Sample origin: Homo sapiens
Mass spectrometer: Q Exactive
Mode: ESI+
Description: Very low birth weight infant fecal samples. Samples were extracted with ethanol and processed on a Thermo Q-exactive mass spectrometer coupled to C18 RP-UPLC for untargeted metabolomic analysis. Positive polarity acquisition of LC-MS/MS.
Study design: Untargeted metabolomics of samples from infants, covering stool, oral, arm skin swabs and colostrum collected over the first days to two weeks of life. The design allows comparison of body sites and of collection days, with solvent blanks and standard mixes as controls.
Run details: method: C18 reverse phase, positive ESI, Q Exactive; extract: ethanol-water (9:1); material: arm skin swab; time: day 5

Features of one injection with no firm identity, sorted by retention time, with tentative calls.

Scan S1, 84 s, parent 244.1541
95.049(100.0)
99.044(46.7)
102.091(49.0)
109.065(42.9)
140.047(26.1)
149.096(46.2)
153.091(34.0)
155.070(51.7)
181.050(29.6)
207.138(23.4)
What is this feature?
Ion formula C12H22NO4+; adduct and structure open. A better scan would help confirm this.
Assigned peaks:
  95.049: C6H7O+
  99.044: C5H7O2+
  109.065: C7H9O+
  140.047: C7H8O3+•
  149.096: C10H13O+
  153.091: C9H13O2+
  155.070: C8H11O3+

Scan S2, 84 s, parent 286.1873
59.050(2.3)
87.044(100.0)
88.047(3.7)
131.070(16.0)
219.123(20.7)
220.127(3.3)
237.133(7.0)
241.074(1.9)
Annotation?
Likely formula C11H24O7 ([M+NH4]+, ion C11H28NO7+). A better scan would help confirm this.
Assigned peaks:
  87.044: C4H7O2+
  131.070: C6H11O3+
  219.123: C10H19O5+
  237.133: C10H21O6+
Possible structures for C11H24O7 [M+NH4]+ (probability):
  COC(O)COCCOCCOCCOCCO, p=0.19
  something else, p=0.81

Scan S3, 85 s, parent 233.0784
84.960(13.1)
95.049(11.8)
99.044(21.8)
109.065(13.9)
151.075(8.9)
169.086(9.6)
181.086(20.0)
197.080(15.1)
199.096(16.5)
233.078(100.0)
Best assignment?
Ion formula probably C11H14NaO4+. A better scan would help confirm this.
Assigned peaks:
  95.049: C6H7O+
  99.044: C5H7O2+
  109.065: C7H9O+
  151.075: C9H11O2+
  169.086: C9H13O3+
  181.086: C10H13O3+
  197.080: C10H13O4+
  233.078: C11H14NaO4+ precursor

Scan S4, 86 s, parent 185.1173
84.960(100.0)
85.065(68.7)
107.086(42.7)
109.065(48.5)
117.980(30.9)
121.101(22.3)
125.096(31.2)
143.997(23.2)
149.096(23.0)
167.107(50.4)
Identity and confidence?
Likely formula C10H16O3 ([M+H]+, ion C10H17O3+).
Assigned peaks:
  85.065: C5H9O+
  107.086: C8H11+
  109.065: C7H9O+
  121.101: C9H13+
  125.096: C8H13O+
  149.096: C10H13O+
  167.107: C10H15O2+

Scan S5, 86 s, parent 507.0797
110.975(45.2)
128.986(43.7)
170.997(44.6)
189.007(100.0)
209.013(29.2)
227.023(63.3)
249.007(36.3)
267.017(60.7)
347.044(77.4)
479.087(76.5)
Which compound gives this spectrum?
Reads as metal adduct ion.

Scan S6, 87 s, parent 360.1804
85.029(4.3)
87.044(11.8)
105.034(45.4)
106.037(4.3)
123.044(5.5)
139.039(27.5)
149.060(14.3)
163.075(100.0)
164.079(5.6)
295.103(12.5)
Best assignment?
Tentatively Di(propylene glycol) dibenzoate, CC(COCC(C)OC(=O)c1ccccc1)OC(=O)c1ccccc1 or a related isomer (C20H22O5, [M+NH4]+). Likely class: Benzene and substituted derivatives.
Assigned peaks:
  85.029: C4H5O2+
  87.044: C4H7O2+
  105.034: C7H5O+
  123.044: C7H7O2+
  139.039: C7H7O3+
  149.060: C9H9O2+
  163.075: C10H11O2+
Possible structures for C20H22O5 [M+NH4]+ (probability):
  Di(propylene glycol) dibenzoate, CC(COCC(C)OC(=O)c1ccccc1)OC(=O)c1ccccc1, p=0.44
  2-(2-benzoyloxypropoxy)propyl benzoate, CC(COC(=O)c1ccccc1)OCC(C)OC(=O)c1ccccc1, p=0.16
  2-(1-benzoyloxypropan-2-yloxy)propyl benzoate, CC(COC(=O)c1ccccc1)OC(C)COC(=O)c1ccccc1, p=0.10
  3-(3-benzoyloxypropoxy)propyl benzoate, O=C(OCCCOCCCOC(=O)c1ccccc1)c1ccccc1, p=0.08
  something else, p=0.22

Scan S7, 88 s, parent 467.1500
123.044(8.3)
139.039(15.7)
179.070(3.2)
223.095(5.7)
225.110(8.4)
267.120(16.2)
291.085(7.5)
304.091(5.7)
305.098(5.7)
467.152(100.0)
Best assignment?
Ion formula probably C20H28NaO11+. A better scan would help confirm this.
Assigned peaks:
  123.044: C7H7O2+
  139.039: C7H7O3+
  179.070: C10H11O3+
  223.095: C10H16NaO4+
  225.110: C10H18NaO4+
  267.120: C12H20NaO5+
  304.091: C14H17NaO6+•
  305.098: C14H18NaO6+
  467.152: C20H28NaO11+ precursor
Possible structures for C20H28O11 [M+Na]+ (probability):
  C=CC1C(OC2OC(CO)C(O)C(O)C2O)OC=C(C(=O)OC)C1C=CCC(=O)OC, p=0.10
  something else, p=0.90

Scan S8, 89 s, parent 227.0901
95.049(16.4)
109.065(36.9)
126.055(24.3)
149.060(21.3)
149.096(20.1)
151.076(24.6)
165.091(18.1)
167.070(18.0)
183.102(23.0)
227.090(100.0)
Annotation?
Ion formula probably C11H15O5+. A better scan would help confirm this.
Assigned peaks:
  95.049: C6H7O+
  109.065: C7H9O+
  149.060: C9H9O2+
  149.096: C10H13O+
  151.076: C9H11O2+
  165.091: C10H13O2+
  167.070: C9H11O3+
  183.102: C10H15O3+
  227.090: C11H15O5+ precursor

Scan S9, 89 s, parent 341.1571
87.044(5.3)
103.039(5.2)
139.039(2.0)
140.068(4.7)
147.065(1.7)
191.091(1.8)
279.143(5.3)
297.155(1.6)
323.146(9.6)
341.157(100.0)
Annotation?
Losses from the precursor: H2O to 323.146. Low-mass fragments fit 103.039 C4H7O3+, 87.044 C4H7O2+. Formula candidates: C12H25N2O9+, score 0.13.

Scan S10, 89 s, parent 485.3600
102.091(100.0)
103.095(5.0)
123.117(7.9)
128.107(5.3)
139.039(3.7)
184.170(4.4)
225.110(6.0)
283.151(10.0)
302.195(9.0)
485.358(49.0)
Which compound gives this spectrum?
Likely CC1(C)CC(OC(=O)CCC(=O)OC2CC(C)(C)N(CCO)C(C)(C)C2)CC(C)(C)N1CCO (C26H48N2O6, [M+H]+). Likely class: Piperidines.
Assigned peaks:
  102.091: C5H12NO+
  123.117: C9H15+
  128.107: C7H14NO+
  184.170: C11H22NO+ from *C1CC(C)(C)N(CCO)C(C)(C)C1
  225.110: C7H17N2O6+
  302.195: C15H28NO5+ from *OC(=O)CCC(=O)OC1CC(C)(C)N(CCO)C(C)(C)C1
  485.358: C26H49N2O6+ precursor
Possible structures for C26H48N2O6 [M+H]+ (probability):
  CC1(C)CC(OC(=O)CCC(=O)OC2CC(C)(C)N(CCO)C(C)(C)C2)CC(C)(C)N1CCO, p=0.71
  CCON1C(C)(C)CC(OC(=O)CCC(=O)OC2CC(C)(C)N(OCC)C(C)(C)C2)CC1(C)C, p=0.04
  something else, p=0.25

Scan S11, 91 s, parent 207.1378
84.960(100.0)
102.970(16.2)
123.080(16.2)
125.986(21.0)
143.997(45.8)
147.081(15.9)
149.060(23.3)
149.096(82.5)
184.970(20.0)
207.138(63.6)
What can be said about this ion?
Likely formula C13H18O2 ([M+H]+, ion C13H19O2+).
Assigned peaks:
  123.080: C8H11O+
  147.081: C10H11O+
  149.060: C9H9O2+
  149.096: C10H13O+
  207.138: C13H19O2+ precursor

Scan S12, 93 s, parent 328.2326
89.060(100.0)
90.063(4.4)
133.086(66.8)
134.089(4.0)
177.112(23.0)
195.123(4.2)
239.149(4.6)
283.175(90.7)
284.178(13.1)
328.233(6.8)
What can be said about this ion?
[M+NH4]+ of C14H30O7; best candidate, uncertain: CCOCCOCCOCCOCCOCCOCCO. Likely class: Organooxygen compounds.
Assigned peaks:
  89.060: C4H9O2+
  133.086: C6H13O3+
  177.112: C8H17O4+
  195.123: C8H19O5+
  239.149: C10H23O6+
  283.175: C12H27O7+
  328.233: C14H34NO7+ precursor
Possible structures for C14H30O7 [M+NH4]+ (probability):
  CCOCCOCCOCCOCCOCCOCCO, p=0.63
  something else, p=0.37

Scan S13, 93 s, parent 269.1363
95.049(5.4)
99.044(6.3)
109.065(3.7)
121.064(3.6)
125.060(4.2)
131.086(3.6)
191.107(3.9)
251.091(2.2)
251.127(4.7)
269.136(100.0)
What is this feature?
Losses from the precursor: H2O to 251.127. Formula candidates: C14H21O5+, score 0.84. If C14H21O5+: fragments: 251.127 C14H19O4+, 191.107 C12H15O2+, 131.086 C10H11+, 125.060 C7H9O2+, 121.064 C8H9O+, 109.065 C7H9O+, 99.044 C5H7O2+, 95.049 C6H7O+.

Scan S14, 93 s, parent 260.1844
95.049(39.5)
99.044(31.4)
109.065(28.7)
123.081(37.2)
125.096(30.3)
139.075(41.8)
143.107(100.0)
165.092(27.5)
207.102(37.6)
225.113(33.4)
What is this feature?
Likely formula C13H22O4 ([M+NH4]+, ion C13H26NO4+).
Assigned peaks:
  95.049: C6H7O+
  99.044: C5H7O2+
  109.065: C7H9O+
  123.081: C8H11O+
  125.096: C8H13O+
  139.075: C8H11O2+
  143.107: C8H15O2+
  165.092: C10H13O2+

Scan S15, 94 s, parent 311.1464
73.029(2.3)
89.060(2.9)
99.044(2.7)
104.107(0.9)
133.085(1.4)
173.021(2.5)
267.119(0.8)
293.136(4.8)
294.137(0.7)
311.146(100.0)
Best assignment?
Likely formula C14H24O6 ([M+Na]+, ion C14H24NaO6+).
Assigned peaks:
  73.029: C3H5O2+
  89.060: C4H9O2+
  99.044: C5H7O2+
  133.085: C6H13O3+
  267.119: C12H20NaO5+
  293.136: C14H22NaO5+
  311.146: C14H24NaO6+ precursor

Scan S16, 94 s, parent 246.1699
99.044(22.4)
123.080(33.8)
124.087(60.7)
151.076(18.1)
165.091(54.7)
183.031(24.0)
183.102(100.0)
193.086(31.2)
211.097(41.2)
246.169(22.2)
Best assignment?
Likely formula C12H20O4 ([M+NH4]+, ion C12H24NO4+).
Assigned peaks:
  99.044: C5H7O2+
  123.080: C8H11O+
  151.076: C9H11O2+
  165.091: C10H13O2+
  183.102: C10H15O3+
  246.169: C12H24NO4+ precursor

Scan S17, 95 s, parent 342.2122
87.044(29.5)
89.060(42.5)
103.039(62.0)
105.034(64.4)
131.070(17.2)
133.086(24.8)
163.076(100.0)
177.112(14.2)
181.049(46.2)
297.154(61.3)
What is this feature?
Likely formula C14H28O8 ([M+NH4]+, ion C14H32NO8+).
Assigned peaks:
  87.044: C4H7O2+
  89.060: C4H9O2+
  103.039: C4H7O3+
  105.034: C7H5O+
  131.070: C6H11O3+
  133.086: C6H13O3+
  163.076: C10H11O2+
  177.112: C8H17O4+
  181.049: C9H9O4+
  297.154: C12H25O8+
Possible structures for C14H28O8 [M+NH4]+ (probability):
  CCOC(=O)COCCOCCOCCOCCOCCO, p=0.12
  something else, p=0.88

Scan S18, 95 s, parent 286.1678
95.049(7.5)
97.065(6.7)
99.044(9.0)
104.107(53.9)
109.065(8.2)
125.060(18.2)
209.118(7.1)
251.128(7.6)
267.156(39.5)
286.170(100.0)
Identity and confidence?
Low-mass fragments fit 104.107 C5H14NO+.

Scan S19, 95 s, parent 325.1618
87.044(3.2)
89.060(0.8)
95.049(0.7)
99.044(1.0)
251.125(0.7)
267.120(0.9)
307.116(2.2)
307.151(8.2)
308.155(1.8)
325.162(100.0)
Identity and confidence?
Likely formula C15H26O6 ([M+Na]+, ion C15H26NaO6+).
Assigned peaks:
  87.044: C4H7O2+
  89.060: C4H9O2+
  95.049: C6H7O+
  99.044: C5H7O2+
  251.125: C12H20NaO4+
  267.120: C12H20NaO5+
  307.151: C15H24NaO5+
  325.162: C15H26NaO6+ precursor

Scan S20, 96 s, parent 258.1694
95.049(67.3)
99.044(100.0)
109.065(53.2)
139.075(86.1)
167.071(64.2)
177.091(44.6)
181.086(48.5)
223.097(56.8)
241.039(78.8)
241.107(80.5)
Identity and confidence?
Ion formula probably C13H24NO4+.
Assigned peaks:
  95.049: C6H7O+
  99.044: C5H7O2+
  109.065: C7H9O+
  139.075: C8H11O2+
  177.091: C11H13O2+
  181.086: C10H13O3+

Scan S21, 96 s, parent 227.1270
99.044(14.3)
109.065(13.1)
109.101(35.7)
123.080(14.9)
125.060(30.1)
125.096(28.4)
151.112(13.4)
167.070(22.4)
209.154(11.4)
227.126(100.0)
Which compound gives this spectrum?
Formula candidates: C12H19O4+, score 0.90. If C12H19O4+: fragments: 167.070 C9H11O3+, 151.112 C10H15O+, 125.096 C8H13O+, 125.060 C7H9O2+, 123.080 C8H11O+, 109.101 C8H13+, 109.065 C7H9O+, 99.044 C5H7O2+. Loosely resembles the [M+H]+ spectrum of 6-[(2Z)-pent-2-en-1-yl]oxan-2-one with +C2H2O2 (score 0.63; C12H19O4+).

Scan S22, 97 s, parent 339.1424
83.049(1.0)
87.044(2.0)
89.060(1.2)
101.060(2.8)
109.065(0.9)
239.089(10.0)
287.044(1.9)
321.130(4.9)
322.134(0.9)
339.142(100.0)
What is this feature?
Likely formula C15H24O7 ([M+Na]+, ion C15H24NaO7+). A better scan would help confirm this.
Assigned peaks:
  83.049: C5H7O+
  87.044: C4H7O2+
  89.060: C4H9O2+
  101.060: C5H9O2+
  109.065: C7H9O+
  239.089: C10H16NaO5+
  321.130: C15H22NaO6+
  339.142: C15H24NaO7+ precursor

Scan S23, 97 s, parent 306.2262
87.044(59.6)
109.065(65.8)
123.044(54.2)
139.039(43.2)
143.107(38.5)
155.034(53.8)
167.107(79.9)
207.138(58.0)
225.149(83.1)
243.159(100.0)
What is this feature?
Likely formula C15H28O5 ([M+NH4]+, ion C15H32NO5+).
Assigned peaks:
  87.044: C4H7O2+
  109.065: C7H9O+
  123.044: C7H7O2+
  139.039: C7H7O3+
  143.107: C8H15O2+
  167.107: C10H15O2+
  207.138: C13H19O2+
  225.149: C13H21O3+
  243.159: C13H23O4+

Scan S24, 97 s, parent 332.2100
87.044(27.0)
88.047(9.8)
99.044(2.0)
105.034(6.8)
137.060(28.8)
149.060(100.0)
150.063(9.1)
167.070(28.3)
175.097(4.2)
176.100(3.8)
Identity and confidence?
Ion formula probably C16H30NO6+.
Assigned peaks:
  87.044: C4H7O2+
  105.034: C7H5O+
  137.060: C8H9O2+
  149.060: C9H9O2+
  167.070: C9H11O3+
  175.097: C8H15O4+

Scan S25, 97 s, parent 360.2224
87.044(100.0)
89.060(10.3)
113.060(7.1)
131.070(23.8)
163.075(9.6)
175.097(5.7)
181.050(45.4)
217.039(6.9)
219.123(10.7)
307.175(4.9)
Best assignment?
Ion formula probably C14H34NO9+.
Assigned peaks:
  87.044: C4H7O2+
  89.060: C4H9O2+
  113.060: C6H9O2+
  131.070: C6H11O3+
  163.075: C10H11O2+
  175.097: C8H15O4+
  181.050: C9H9O4+
  307.175: C14H27O7+

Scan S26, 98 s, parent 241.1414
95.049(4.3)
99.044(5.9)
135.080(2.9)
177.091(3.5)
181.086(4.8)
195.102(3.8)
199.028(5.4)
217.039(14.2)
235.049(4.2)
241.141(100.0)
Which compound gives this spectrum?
No annotation.

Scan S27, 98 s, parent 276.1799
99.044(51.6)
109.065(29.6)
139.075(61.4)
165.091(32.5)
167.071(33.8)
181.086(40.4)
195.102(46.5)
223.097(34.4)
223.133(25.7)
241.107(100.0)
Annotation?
Ion formula C13H26NO5+; adduct and structure open. This ion alone may not settle the call.
Assigned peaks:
  99.044: C5H7O2+
  109.065: C7H9O+
  139.075: C8H11O2+
  165.091: C10H13O2+
  181.086: C10H13O3+
  195.102: C11H15O3+
  223.133: C13H19O3+

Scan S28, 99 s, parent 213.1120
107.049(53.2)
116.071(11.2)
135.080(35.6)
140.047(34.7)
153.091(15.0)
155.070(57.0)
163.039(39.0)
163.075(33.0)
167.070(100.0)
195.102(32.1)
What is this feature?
Ion formula C11H17O4+; adduct and structure open. A better scan would help confirm this.
Assigned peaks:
  107.049: C7H7O+
  135.080: C9H11O+
  140.047: C7H8O3+•
  153.091: C9H13O2+
  155.070: C8H11O3+
  163.075: C10H11O2+
  167.070: C9H11O3+
  195.102: C11H15O3+

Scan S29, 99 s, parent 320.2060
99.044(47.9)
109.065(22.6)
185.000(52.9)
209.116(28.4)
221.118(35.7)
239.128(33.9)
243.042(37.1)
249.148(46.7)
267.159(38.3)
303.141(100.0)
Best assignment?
Likely formula C15H26O6 ([M+NH4]+, ion C15H30NO6+). A better scan would help confirm this.
Assigned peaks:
  99.044: C5H7O2+
  109.065: C7H9O+
  209.116: C12H17O3+
  221.118: C13H17O3+
  239.128: C13H19O4+
  249.148: C15H21O3+
  267.159: C15H23O4+

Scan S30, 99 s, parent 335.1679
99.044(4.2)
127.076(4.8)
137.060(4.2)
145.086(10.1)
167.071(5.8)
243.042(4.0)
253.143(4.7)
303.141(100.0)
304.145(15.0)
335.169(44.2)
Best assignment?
Ion formula probably C13H28NaO8+.
Assigned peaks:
  99.044: C5H7O2+
  127.076: C7H11O2+
  137.060: C8H9O2+
  145.086: C7H13O3+
  167.071: C9H11O3+
  303.141: C12H24NaO7+
  335.169: C13H28NaO8+ precursor

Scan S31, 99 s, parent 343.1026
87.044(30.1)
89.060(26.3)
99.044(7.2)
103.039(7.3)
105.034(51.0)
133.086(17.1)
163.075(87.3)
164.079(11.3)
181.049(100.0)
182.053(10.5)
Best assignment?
Tentatively COc1cc(C(=O)OCC2OC(O)C(O)C(O)C2O)cc(OC)c1O or a related isomer (C15H20O10, [M+H-H2O]+). Likely class: Tannins.
Assigned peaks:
  87.044: C4H7O2+
  89.060: C4H9O2+
  99.044: C5H7O2+
  103.039: C4H7O3+
  105.034: C7H5O+
  133.086: C6H13O3+
  163.075: C10H11O2+
  181.049: C9H9O4+
Possible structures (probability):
  COc1cc(C(=O)OCC2OC(O)C(O)C(O)C2O)cc(OC)c1O as [M+H-H2O]+, p=0.54
  Benzoic acid + 1O, 2MeO, O-Hex, COc1cc(C(=O)OC2OC(CO)C(O)C(O)C2O)cc(OC)c1O as [M+H-H2O]+, p=0.09
  COc1cc2cc(OC)c1OC1OC(COC2=O)C(O)C(O)C1O as [M+H]+, p=0.03
  something else, p=0.34

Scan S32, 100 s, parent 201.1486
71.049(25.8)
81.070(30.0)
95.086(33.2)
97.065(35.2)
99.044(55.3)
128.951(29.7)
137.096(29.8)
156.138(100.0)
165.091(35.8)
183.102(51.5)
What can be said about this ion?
Likely formula C11H20O3 ([M+H]+, ion C11H21O3+).
Assigned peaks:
  71.049: C4H7O+
  81.070: C6H9+
  95.086: C7H11+
  97.065: C6H9O+
  99.044: C5H7O2+
  137.096: C9H13O+

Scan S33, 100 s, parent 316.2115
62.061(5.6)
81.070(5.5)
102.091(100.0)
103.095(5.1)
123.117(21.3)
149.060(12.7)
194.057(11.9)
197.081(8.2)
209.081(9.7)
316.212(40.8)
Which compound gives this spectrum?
Likely formula C16H29NO5 ([M+H]+, ion C16H30NO5+). A better scan would help confirm this.
Assigned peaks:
  62.061: C2H8NO+
  81.070: C6H9+
  102.091: C5H12NO+
  123.117: C9H15+
  149.060: C9H9O2+
  316.212: C16H30NO5+ precursor
Possible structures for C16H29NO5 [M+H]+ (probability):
  COC(=O)CCC(=O)OCCN1C(C)(C)CC(O)CC1(C)C, p=0.40
  C=C(CC(=O)OC)OOCCN1C(C)(C)CC(O)CC1(C)C, p=0.04
  something else, p=0.56

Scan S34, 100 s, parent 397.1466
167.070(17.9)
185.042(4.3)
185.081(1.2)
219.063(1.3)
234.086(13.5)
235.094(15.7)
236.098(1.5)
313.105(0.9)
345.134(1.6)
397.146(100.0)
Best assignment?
Tentatively Dihydrosyringin, COc1cc(CCCO)cc(OC)c1OC1OC(CO)C(O)C(O)C1O or a related isomer (C17H26O9, [M+Na]+).
Assigned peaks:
  167.070: C9H11O3+
  185.042: C6H10NaO5+
  185.081: C9H13O4+
  219.063: C10H12NaO4+
  234.086: C11H15NaO4+•
  235.094: C11H16NaO4+
  397.146: C17H26NaO9+ precursor
Possible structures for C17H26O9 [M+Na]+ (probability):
  Dihydrosyringin, COc1cc(CCCO)cc(OC)c1OC1OC(CO)C(O)C(O)C1O, p=0.41
  something else, p=0.59
